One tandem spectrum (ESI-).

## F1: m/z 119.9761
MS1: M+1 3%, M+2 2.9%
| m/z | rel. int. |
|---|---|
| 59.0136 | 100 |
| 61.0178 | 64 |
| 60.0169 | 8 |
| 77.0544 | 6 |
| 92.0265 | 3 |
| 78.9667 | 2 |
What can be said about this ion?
Ion formula probably C2H2NO3S-. A better scan would help confirm this. Some main peaks are unassigned, so the spectrum may be mixed. It comes off at 2.5 min. Energy setting: 35.

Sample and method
Organism or sample type: Homo sapiens
MS platform: Thermo Orbitrap Fusion Lumos Tribrid
Preparation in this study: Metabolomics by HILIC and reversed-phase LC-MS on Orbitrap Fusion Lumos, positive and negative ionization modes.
Sample metadata: material: CAR-T cells; method: HILIC negative mode; health: leukemia, short-term responder to CD19 CAR T therapy; treatment: rapamycin (mTOR inhibitor); outcome: Short term responders
Study: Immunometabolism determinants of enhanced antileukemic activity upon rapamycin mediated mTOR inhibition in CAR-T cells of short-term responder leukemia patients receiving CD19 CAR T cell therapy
